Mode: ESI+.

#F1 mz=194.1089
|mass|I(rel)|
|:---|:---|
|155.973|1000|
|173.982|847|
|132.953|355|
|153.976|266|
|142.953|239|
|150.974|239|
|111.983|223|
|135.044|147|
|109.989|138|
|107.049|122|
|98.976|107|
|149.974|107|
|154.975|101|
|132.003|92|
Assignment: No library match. Formula: undetermined. Observed at 15.0 min.

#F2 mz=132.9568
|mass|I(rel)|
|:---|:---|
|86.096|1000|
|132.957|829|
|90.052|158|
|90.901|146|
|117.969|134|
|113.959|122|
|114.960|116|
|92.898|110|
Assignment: Likely inorganic or metal-containing ion. This scan alone may not settle the call. Observed at 14.8 min.

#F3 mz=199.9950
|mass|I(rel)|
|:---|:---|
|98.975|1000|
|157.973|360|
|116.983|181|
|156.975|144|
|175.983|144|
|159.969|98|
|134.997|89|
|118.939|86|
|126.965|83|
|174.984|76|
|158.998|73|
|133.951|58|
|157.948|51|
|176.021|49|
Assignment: Likely inorganic or metal-containing ion. Observed at 15.0 min.

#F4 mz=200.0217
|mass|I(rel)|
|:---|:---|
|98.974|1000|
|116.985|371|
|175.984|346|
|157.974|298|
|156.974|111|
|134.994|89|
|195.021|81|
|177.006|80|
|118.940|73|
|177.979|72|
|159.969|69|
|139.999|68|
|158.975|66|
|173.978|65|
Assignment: Likely inorganic or metal-containing ion. Observed at 15.0 min.

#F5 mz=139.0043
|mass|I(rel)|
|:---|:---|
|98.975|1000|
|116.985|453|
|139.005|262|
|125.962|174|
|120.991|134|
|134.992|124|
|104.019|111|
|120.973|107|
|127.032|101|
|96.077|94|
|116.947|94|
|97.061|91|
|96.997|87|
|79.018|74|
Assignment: Ion formula probably C3H7O4S+. This scan alone may not settle the call. Observed at 14.5 min.

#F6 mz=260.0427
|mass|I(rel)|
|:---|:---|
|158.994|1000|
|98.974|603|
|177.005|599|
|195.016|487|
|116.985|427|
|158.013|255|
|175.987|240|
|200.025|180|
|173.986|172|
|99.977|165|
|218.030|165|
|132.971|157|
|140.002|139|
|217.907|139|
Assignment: Probably not a sample metabolite as such: calcium adduct ion, CaC8H14NO6+. This scan alone may not settle the call. Observed at 14.4 min.

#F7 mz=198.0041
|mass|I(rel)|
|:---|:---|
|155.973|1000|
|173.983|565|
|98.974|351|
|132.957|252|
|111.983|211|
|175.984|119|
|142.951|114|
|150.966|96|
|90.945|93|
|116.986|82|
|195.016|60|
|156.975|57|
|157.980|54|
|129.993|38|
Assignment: Likely inorganic or metal-containing ion. Observed at 15.0 min.

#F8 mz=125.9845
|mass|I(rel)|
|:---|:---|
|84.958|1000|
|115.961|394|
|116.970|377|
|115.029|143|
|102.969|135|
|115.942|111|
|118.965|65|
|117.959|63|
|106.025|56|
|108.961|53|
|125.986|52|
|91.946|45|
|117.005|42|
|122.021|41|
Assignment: Likely inorganic or metal-containing ion. Observed at 13.7 min.

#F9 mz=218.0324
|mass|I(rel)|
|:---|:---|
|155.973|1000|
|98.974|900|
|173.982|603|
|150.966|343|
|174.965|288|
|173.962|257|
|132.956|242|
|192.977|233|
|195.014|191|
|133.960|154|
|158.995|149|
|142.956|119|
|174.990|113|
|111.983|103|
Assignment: Likely inorganic or metal-containing ion. Observed at 15.0 min.

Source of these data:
Species: Mus musculus
Mass spectrometer: Bruker impact HD (Q-TOF)
Preparation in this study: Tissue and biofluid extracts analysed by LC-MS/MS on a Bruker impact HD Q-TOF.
Time: embryonic day 17.5
Title: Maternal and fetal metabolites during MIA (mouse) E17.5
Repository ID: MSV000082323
